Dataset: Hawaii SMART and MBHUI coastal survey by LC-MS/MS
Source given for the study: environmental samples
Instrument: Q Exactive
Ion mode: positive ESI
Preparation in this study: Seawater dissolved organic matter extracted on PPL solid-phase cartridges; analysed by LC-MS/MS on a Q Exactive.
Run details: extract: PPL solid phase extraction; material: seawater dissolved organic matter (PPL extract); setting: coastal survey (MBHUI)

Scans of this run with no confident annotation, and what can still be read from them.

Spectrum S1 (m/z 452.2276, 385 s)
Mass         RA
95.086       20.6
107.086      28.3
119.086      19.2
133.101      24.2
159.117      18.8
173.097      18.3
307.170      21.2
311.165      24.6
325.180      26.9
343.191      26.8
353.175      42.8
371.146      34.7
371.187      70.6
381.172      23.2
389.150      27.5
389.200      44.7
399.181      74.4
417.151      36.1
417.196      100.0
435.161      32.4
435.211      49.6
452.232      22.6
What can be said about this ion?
Ion C23H34NO8+, likely [M+NH4]+ of C23H30O8; structure open. Estimated probability 0.95.
Fragment ions: 452.232 = precursor; 399.181 = C23H27O6+ loss of 2 H2O + NH3; 381.172 = C23H25O5+ loss of H9NO3; 371.187 = C22H27O5+ loss of CH7NO3; 353.175 = C22H25O4+ loss of CH9NO4; 343.191 = C21H27O4+ loss of C2H7NO4; 311.165 = C20H23O3+ loss of C3H11NO5; 307.170 = C21H23O2+ loss of C2H11NO6; 173.097 = C12H13O+; 159.117 = C12H15+; 133.101 = C10H13+; 119.086 = C9H11+; 107.086 = C8H11+; 95.086 = C7H11+

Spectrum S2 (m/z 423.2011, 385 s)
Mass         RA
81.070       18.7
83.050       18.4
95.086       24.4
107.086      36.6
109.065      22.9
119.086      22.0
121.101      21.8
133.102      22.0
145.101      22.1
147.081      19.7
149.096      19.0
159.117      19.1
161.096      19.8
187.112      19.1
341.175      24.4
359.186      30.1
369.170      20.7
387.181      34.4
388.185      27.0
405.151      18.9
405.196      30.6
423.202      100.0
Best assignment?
Ion formula probably C22H31O8+. Estimated probability 0.67.
Fragment ions: 423.202 = precursor; 387.181 = C22H27O6+ loss of 2 H2O; 359.186 = C21H27O5+ loss of CH2O2 + H2O; 341.175 = C21H25O4+ loss of CH6O4; 187.112 = C13H15O+; 161.096 = C11H13O+; 159.117 = C12H15+; 149.096 = C10H13O+; 147.081 = C10H11O+; 145.101 = C11H13+; 133.102 = C10H13+; 121.101 = C9H13+; 119.086 = C9H11+; 109.065 = C7H9O+; 107.086 = C8H11+; 95.086 = C7H11+; 83.050 = C5H7O+; 81.070 = C6H9+

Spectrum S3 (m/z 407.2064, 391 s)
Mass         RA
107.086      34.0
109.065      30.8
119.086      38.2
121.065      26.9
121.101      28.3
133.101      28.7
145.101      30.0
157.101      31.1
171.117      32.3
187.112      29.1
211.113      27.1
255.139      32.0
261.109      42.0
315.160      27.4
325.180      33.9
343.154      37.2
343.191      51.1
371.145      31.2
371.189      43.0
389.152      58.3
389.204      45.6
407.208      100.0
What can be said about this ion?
Ion formula probably C22H31O7+. The call may need more than this one scan. Estimated probability 0.54.
Fragment ions: 407.208 = precursor; 343.191 = C21H27O4+ loss of CH2O2 + H2O; 325.180 = C21H25O3+ loss of CH6O4; 315.160 = C19H23O4+ loss of C3H8O3; 255.139 = C17H19O2+ loss of C5H12O5; 211.113 = C15H15O+ loss of C7H16O6; 187.112 = C13H15O+; 171.117 = C13H15+; 157.101 = C12H13+; 145.101 = C11H13+; 133.101 = C10H13+; 121.101 = C9H13+; 121.065 = C8H9O+; 119.086 = C9H11+; 109.065 = C7H9O+; 107.086 = C8H11+

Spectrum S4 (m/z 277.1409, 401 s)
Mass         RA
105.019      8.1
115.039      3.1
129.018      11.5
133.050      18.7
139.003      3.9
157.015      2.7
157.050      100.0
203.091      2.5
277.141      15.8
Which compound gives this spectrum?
Ion C14H22NaO4+, likely [M+Na]+ of C14H22O4; structure open. This ion alone may not settle the call. Estimated probability 0.81.
Fragment ions: 277.141 = precursor; 157.050 = C7H9O4+ loss of C7H13Na; 133.050 = C5H9O4+ loss of C9H13Na; 129.018 = C5H5O4+ loss of C9H17Na; 105.019 = C3H5O4+ loss of C11H17Na

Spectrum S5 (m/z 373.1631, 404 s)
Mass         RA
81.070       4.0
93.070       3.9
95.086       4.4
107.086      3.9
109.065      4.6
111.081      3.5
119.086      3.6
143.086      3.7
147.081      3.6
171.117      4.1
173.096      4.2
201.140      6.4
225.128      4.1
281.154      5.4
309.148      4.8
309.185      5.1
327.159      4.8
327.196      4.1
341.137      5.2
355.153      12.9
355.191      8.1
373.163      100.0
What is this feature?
Precursor loses H2O to 355.153, CH2O2 to 327.159, CH2O2 + H2O to 309.148. By mass alone: 173.096 C12H13O+, 171.117 C13H15+, 147.081 C10H11O+, 143.086 C11H11+, 119.086 C9H11+, 111.081 C7H11O+, 109.065 C7H9O+, 107.086 C8H11+, 95.086 C7H11+, 93.070 C7H9+, 81.070 C6H9+.

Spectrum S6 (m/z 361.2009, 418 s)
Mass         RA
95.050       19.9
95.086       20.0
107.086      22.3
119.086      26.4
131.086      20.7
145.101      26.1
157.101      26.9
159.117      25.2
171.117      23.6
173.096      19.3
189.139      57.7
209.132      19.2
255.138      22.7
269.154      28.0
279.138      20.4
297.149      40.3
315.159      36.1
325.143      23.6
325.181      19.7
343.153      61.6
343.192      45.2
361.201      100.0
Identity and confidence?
Composition C21H29O5+; not identified further. Estimated probability 1.00.
Fragment ions: 361.201 = precursor; 343.192 = C21H27O4+ loss of H2O; 325.181 = C21H25O3+ loss of 2 H2O; 297.149 = C19H21O3+ loss of C2H8O2; 279.138 = C19H19O2+ loss of C2H10O3; 269.154 = C18H21O2+ loss of C3H8O3; 255.138 = C17H19O2+ loss of C4H10O3; 173.096 = C12H13O+ loss of C9H16O4; 171.117 = C13H15+ loss of C8H14O5; 159.117 = C12H15+; 157.101 = C12H13+; 145.101 = C11H13+; 131.086 = C10H11+; 119.086 = C9H11+; 107.086 = C8H11+; 95.086 = C7H11+; 95.050 = C6H7O+

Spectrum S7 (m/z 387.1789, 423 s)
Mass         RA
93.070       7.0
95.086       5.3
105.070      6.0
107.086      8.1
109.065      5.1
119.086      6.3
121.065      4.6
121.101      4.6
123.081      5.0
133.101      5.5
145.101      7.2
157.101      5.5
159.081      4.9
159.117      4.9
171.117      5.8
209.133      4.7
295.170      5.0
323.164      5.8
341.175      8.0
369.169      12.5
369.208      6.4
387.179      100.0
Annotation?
Ion formula probably C22H27O6+. This ion alone may not settle the call. Estimated probability 0.73.
Fragment ions: 387.179 = precursor; 295.170 = C20H23O2+ loss of C2H4O4; 209.133 = C16H17+ loss of C6H10O6; 171.117 = C13H15+; 159.117 = C12H15+; 159.081 = C11H11O+; 157.101 = C12H13+; 145.101 = C11H13+; 133.101 = C10H13+; 123.081 = C8H11O+; 121.101 = C9H13+; 121.065 = C8H9O+; 119.086 = C9H11+; 109.065 = C7H9O+; 107.086 = C8H11+; 105.070 = C8H9+; 95.086 = C7H11+; 93.070 = C7H9+

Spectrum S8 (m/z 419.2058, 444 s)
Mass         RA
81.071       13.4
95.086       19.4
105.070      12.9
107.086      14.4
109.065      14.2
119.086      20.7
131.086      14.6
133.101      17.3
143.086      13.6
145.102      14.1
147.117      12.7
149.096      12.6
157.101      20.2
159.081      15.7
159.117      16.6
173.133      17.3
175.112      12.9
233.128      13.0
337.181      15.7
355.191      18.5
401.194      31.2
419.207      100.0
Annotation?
Ion formula probably C23H31O7+. Estimated probability 0.85.
Fragment ions: 419.207 = precursor; 355.191 = C22H27O4+ loss of CH2O2 + H2O; 337.181 = C22H25O3+ loss of CH6O4; 175.112 = C12H15O+; 173.133 = C13H17+; 159.117 = C12H15+; 159.081 = C11H11O+; 157.101 = C12H13+; 149.096 = C10H13O+; 147.117 = C11H15+; 145.102 = C11H13+; 143.086 = C11H11+; 133.101 = C10H13+; 131.086 = C10H11+; 119.086 = C9H11+; 109.065 = C7H9O+; 107.086 = C8H11+; 105.070 = C8H9+; 95.086 = C7H11+; 81.071 = C6H9+

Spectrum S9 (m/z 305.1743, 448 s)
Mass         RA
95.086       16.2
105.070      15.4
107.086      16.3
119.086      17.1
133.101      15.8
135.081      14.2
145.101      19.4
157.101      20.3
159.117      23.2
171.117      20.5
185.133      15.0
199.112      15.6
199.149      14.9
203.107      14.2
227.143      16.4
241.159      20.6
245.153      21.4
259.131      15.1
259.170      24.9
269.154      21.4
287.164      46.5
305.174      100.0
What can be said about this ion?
Composition C18H25O4+; not identified further. Estimated probability 1.00.
Fragment ions: 305.174 = precursor; 269.154 = C18H21O2+ loss of 2 H2O; 259.170 = C17H23O2+ loss of CH2O2; 241.159 = C17H21O+ loss of CH2O2 + H2O; 227.143 = C16H19O+ loss of C2H6O3; 203.107 = C13H15O2+ loss of C5H10O2; 199.149 = C15H19+ loss of C3H6O4; 199.112 = C14H15O+ loss of C4H10O3; 185.133 = C14H17+ loss of C4H8O4; 171.117 = C13H15+ loss of C5H10O4; 159.117 = C12H15+ loss of C6H10O4; 157.101 = C12H13+ loss of C6H12O4; 145.101 = C11H13+ loss of C7H12O4; 135.081 = C9H11O+ loss of C9H14O3; 133.101 = C10H13+ loss of C8H12O4; 119.086 = C9H11+ loss of C9H14O4; 107.086 = C8H11+ loss of C10H14O4; 105.070 = C8H9+; 95.086 = C7H11+

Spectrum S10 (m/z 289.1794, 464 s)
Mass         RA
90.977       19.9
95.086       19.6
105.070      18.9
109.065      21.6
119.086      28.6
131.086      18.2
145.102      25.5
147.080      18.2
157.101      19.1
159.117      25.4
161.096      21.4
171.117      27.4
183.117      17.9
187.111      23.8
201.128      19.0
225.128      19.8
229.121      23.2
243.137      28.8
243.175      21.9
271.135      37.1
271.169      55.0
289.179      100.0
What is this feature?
Composition C18H25O3+; not identified further. Estimated probability 1.00.
Fragment ions: 289.179 = precursor; 243.175 = C17H23O+ loss of CH2O2; 225.128 = C16H17O+ loss of C2H8O2; 201.128 = C14H17O+ loss of C4H8O2; 183.117 = C14H15+ loss of C4H10O3; 171.117 = C13H15+ loss of C5H10O3; 161.096 = C11H13O+ loss of C7H12O2; 159.117 = C12H15+ loss of C6H10O3; 157.101 = C12H13+ loss of C6H12O3; 147.080 = C10H11O+ loss of C8H14O2; 145.102 = C11H13+ loss of C7H12O3; 131.086 = C10H11+ loss of C8H14O3; 119.086 = C9H11+ loss of C9H14O3; 109.065 = C7H9O+ loss of C11H16O2; 105.070 = C8H9+ loss of C10H16O3; 95.086 = C7H11+ loss of C11H14O3

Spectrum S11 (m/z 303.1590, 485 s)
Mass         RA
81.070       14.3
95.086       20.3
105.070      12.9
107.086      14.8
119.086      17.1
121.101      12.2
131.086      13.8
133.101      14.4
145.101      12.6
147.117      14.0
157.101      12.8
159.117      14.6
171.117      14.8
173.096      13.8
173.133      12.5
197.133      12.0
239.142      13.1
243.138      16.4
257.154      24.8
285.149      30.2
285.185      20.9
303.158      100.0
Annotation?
Precursor loses H2O to 285.149, CH2O2 to 257.154, C2H4O2 to 243.138, C5H8O4 to 171.117. By mass alone: 173.133 C13H17+, 173.096 C12H13O+, 159.117 C12H15+, 145.101 C11H13+, 133.101 C10H13+, 131.086 C10H11+, 121.101 C9H13+, 119.086 C9H11+, 107.086 C8H11+, 105.070 C8H9+, 95.086 C7H11+, 81.070 C6H9+.

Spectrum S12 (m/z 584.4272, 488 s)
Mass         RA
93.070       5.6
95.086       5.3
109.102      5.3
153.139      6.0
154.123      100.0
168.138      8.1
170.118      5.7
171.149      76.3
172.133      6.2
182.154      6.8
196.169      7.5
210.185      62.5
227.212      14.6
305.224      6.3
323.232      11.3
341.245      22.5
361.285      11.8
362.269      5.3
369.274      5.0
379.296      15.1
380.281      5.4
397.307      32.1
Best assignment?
Ion formula probably C31H58N3O7+. Estimated probability 0.62.
Fragment ions: 397.307 = C22H41N2O4+ loss of C9H17NO3; 380.281 = C22H38NO4+; 379.296 = C22H39N2O3+; 362.269 = C22H36NO3+; 341.245 = C18H33N2O4+; 305.224 = C18H29N2O2+; 227.212 = C13H27N2O+; 210.185 = C13H24NO+; 196.169 = C12H22NO+; 182.154 = C11H20NO+; 172.133 = C9H18NO2+; 171.149 = C9H19N2O+; 170.118 = C9H16NO2+; 168.138 = C10H18NO+; 154.123 = C9H16NO+; 153.139 = C9H17N2+; 109.102 = C8H13+; 95.086 = C7H11+; 93.070 = C7H9+

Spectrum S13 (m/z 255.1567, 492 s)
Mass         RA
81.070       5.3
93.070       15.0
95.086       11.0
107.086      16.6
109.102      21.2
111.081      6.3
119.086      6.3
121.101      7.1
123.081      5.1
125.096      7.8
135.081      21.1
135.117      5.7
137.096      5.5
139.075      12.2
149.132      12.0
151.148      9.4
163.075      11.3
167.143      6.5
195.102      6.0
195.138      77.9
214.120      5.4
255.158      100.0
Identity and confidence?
Ion C12H24NaO4+, likely [M+Na]+ of C12H24O4; structure open. Estimated probability 0.74.
Fragment ions: 255.158 = precursor; 195.138 = C12H19O2+ loss of H5NaO2; 167.143 = C11H19O+ loss of CH5NaO3; 151.148 = C11H19+ loss of CH5NaO4; 149.132 = C11H17+ loss of CH7NaO4; 139.075 = C8H11O2+ loss of C4H13NaO2; 137.096 = C9H13O+ loss of C3H11NaO3; 135.117 = C10H15+ loss of C2H9NaO4; 135.081 = C9H11O+ loss of C3H13NaO3; 125.096 = C8H13O+ loss of C4H11NaO3; 123.081 = C8H11O+ loss of C4H13NaO3; 121.101 = C9H13+ loss of C3H11NaO4; 119.086 = C9H11+ loss of C3H13NaO4; 111.081 = C7H11O+ loss of C5H13NaO3; 109.102 = C8H13+ loss of C4H11NaO4; 107.086 = C8H11+ loss of C4H13NaO4; 95.086 = C7H11+ loss of C5H13NaO4; 93.070 = C7H9+ loss of C5H15NaO4; 81.070 = C6H9+ loss of C6H15NaO4

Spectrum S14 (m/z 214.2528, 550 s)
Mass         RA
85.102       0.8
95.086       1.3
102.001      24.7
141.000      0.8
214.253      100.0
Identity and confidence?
Ion formula probably C14H32N+.

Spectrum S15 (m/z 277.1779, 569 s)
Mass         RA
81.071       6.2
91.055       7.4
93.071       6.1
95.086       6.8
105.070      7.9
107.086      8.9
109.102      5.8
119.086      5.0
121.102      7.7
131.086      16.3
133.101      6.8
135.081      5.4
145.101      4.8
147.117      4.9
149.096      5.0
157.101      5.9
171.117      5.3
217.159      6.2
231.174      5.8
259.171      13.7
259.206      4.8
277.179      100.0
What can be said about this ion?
Ion formula probably C17H25O3+. Estimated probability 0.66.
Fragment ions: 277.179 = precursor; 259.171 = C17H23O2+ loss of H2O; 231.174 = C16H23O+ loss of CH2O2; 217.159 = C15H21O+ loss of C2H4O2; 171.117 = C13H15+ loss of C4H10O3; 157.101 = C12H13+ loss of C5H12O3; 149.096 = C10H13O+ loss of C7H12O2; 147.117 = C11H15+ loss of C6H10O3; 145.101 = C11H13+ loss of C6H12O3; 135.081 = C9H11O+ loss of C8H14O2; 133.101 = C10H13+ loss of C7H12O3; 131.086 = C10H11+ loss of C7H14O3; 121.102 = C9H13+ loss of C8H12O3; 119.086 = C9H11+ loss of C8H14O3; 109.102 = C8H13+ loss of C9H12O3; 107.086 = C8H11+ loss of C9H14O3; 105.070 = C8H9+ loss of C9H16O3; 95.086 = C7H11+ loss of C10H14O3; 93.071 = C7H9+ loss of C10H16O3; 91.055 = C7H7+ loss of C10H18O3; 81.071 = C6H9+ loss of C11H16O3

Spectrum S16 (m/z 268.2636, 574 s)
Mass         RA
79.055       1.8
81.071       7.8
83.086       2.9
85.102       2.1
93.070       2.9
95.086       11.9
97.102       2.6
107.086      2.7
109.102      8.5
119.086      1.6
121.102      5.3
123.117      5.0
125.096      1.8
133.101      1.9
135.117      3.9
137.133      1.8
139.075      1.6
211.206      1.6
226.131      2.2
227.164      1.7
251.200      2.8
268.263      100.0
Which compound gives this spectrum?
Ion formula probably C17H34NO+. Estimated probability 0.82.
Fragment ions: 268.263 = precursor; 211.206 = C14H27O+ loss of C3H7N; 137.133 = C10H17+ loss of C7H17NO; 135.117 = C10H15+ loss of C7H19NO; 133.101 = C10H13+ loss of C7H21NO; 125.096 = C8H13O+ loss of C9H21N; 123.117 = C9H15+ loss of C8H19NO; 121.102 = C9H13+ loss of C8H21NO; 119.086 = C9H11+ loss of C8H23NO; 109.102 = C8H13+ loss of C9H21NO; 107.086 = C8H11+ loss of C9H23NO; 97.102 = C7H13+ loss of C10H21NO; 95.086 = C7H11+ loss of C10H23NO; 93.070 = C7H9+ loss of C10H25NO; 85.102 = C6H13+ loss of C11H21NO; 83.086 = C6H11+ loss of C11H23NO; 81.071 = C6H9+ loss of C11H25NO; 79.055 = C6H7+ loss of C11H27NO

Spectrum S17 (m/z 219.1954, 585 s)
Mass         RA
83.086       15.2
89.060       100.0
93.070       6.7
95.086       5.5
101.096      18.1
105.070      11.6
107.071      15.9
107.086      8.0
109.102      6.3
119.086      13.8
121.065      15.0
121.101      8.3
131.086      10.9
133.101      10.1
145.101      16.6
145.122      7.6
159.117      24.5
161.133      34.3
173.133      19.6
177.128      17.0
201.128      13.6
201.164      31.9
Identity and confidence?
Tentatively 1-[2-(2-butoxyethoxy)ethoxy]butane, CCCCOCCOCCOCCCC or a related isomer (C12H26O3, [M+H]+).

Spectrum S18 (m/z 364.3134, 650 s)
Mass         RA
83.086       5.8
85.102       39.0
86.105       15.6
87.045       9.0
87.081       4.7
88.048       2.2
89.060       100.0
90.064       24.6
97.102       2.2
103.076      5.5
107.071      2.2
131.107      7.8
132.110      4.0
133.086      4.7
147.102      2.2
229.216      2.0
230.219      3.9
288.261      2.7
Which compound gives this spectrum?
Tentatively 3,6,9,12-Tetraoxatetracosan-1-ol, CCCCCCCCCCCCOCCOCCOCCOCCO or a related isomer (C20H42O5, [M+H]+). Class: Organooxygen compounds. What was isolated is the M+1 isotope of that ion. Estimated probability 0.53.

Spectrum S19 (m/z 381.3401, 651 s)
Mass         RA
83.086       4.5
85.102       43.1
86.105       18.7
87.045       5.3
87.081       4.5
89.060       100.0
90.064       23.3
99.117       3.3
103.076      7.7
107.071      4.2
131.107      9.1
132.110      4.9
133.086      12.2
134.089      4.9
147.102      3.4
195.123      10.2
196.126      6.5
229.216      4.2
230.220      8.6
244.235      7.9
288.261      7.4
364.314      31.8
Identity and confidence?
Tentatively 3,6,9,12-Tetraoxatetracosan-1-ol, CCCCCCCCCCCCOCCOCCOCCOCCO or a related isomer (C20H42O5, [M+NH4]+). What was isolated is the M+1 isotope of that ion. Estimated probability 0.54.

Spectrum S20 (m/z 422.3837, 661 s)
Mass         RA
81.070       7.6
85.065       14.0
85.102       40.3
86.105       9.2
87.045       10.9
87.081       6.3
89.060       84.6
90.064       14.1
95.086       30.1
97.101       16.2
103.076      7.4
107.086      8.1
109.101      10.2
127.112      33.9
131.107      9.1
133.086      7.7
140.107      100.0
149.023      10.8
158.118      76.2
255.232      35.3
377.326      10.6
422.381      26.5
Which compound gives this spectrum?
Ion formula probably C23H52NO5+. Estimated probability 0.55.
Fragment ions: 422.381 = precursor; 158.118 = C8H16NO2+; 131.107 = C7H15O2+; 127.112 = C8H15O+; 109.101 = C8H13+; 107.086 = C8H11+; 103.076 = C5H11O2+; 97.101 = C7H13+; 95.086 = C7H11+; 87.081 = C5H11O+; 87.045 = C4H7O2+; 85.102 = C6H13+; 85.065 = C5H9O+; 81.070 = C6H9+

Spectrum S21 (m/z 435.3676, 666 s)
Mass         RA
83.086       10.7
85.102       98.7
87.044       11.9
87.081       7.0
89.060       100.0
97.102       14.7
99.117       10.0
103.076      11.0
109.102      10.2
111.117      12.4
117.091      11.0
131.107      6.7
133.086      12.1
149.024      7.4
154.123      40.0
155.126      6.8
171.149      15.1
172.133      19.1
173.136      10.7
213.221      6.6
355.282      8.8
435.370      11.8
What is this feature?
Ion formula probably C24H51O6+. Estimated probability 0.75.
Fragment ions: 435.370 = precursor; 213.221 = C14H29O+; 131.107 = C7H15O2+; 117.091 = C6H13O2+; 111.117 = C8H15+; 109.102 = C8H13+; 103.076 = C5H11O2+; 99.117 = C7H15+; 97.102 = C7H13+; 87.081 = C5H11O+; 87.044 = C4H7O2+; 85.102 = C6H13+; 83.086 = C6H11+

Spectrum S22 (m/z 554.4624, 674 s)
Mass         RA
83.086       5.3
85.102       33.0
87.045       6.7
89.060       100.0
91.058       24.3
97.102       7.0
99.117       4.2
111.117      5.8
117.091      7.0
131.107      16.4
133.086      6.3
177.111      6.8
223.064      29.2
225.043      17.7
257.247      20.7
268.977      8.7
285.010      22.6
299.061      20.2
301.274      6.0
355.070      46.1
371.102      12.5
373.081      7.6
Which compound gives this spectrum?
Tentatively CCCCCCCCCCCCOCCOCCOCCOCCOCCOCCOCCOC(C)C or a related isomer (C29H60O8, [M+NH4]+).

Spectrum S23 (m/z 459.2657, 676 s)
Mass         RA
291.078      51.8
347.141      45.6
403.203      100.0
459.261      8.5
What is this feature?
Ion formula probably C27H40O4P+. Estimated probability 0.54.
Fragment ions: 403.203 = C23H32O4P+ loss of C4H8; 291.078 = C15H16O4P+ loss of C12H24

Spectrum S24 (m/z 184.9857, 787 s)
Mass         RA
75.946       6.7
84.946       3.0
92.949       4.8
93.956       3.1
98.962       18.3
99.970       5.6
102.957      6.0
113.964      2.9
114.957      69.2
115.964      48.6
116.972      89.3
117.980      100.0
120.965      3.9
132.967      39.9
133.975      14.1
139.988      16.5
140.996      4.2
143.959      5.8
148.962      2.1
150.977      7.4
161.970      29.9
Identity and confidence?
Likely inorganic or metal-containing ion. Estimated probability 0.80.
